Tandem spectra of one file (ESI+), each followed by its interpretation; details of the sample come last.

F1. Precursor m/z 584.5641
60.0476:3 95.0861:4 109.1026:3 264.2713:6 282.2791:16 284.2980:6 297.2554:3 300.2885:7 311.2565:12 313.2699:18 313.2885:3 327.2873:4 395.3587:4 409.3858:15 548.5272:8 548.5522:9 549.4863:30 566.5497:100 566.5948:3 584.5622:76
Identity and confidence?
Likely formula C36H73NO4 ([M+H]+, ion C36H74NO4+). Class: Sphingolipids. (p = 0.96). Elutes at 694 s.
Peak assignments: 95.0861 C7H11+; 264.2713 C18H34N+; 282.2791 C18H36NO+; 284.2980 C18H38NO+; 300.2885 C18H38NO2+; 311.2565 C19H35O3+; 327.2873 C20H39O3+; 566.5497 C36H72NO3+ loss of H2O; 584.5622 C36H74NO4+ (precursor)

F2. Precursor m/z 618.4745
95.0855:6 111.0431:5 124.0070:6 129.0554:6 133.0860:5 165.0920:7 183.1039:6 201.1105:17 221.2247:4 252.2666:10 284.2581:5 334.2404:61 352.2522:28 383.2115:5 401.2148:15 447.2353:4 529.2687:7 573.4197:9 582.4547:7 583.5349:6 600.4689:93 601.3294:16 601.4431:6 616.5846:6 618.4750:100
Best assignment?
Ion formula probably C34H68NO6S+. (p = 0.51). Elutes at 696 s.
Candidates for C34H67NO6S [M+H]+, with the chance of each: CC(C)CCCCCCCC=CCCC(O)CC(=O)NC(CS(=O)(=O)O)C(O)CCCCCCCCCCCC(C)C: 17%; Flavocristamide A, CC(C)CCCCCCCCCC=CC(O)C(CS(=O)(=O)O)NC(=O)CC(O)CCCCCCCCCCCC(C)C: 10%; CCCCCCC=CCCC(O)C(=O)NC(CS(=O)(=O)O)C(O)CCCCCCCCCCCCCCCCCCC: 6%; something else: 67%
Peak assignments: 95.0855 C7H11+; 111.0431 C6H7O2+; 124.0070 C2H6NO3S+; 129.0554 C6H9O3+; 165.0920 C10H13O2+; 201.1105 C10H17O4+; 221.2247 C16H29+; 252.2666 C17H34N+; 284.2581 C17H34NO2+; 352.2522 C17H38NO4S+; 573.4197 C32H61O6S+ loss of C2H7N; 582.4547 C34H64NO4S+ loss of 2 H2O; 600.4689 C34H66NO5S+ loss of H2O; 618.4750 C34H68NO6S+ (precursor)

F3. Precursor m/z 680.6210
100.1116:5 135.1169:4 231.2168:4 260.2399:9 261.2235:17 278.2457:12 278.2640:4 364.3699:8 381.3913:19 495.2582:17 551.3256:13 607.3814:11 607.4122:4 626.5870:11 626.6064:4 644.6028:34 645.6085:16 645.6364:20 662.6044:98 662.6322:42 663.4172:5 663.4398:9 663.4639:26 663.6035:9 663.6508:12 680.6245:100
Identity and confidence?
A weak lead: Cer 42:2;O4, C42H81NO5, [M+H]+. (p = 0.58). Elutes at 698 s.
Peak assignments: 100.1116 C6H14N+; 135.1169 C10H15+; 260.2399 C18H30N+; 261.2235 C18H29O+; 278.2457 C18H32NO+; 626.5870 C42H76NO2+ loss of 3 H2O; 626.6064 C39H80NO4+ loss of C3H2O; 644.6028 C42H78NO3+ loss of 2 H2O; 662.6044 C42H80NO4+ loss of H2O; 680.6245 C42H82NO5+ (precursor)

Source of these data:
Source given for the study: unidentified soil organisms
Mass spectrometer: TripleTOF 5600
Sample: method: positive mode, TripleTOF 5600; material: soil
Dataset: Nitrogen deposition soil samples
Tags: untargeted soil metabolomics
Repository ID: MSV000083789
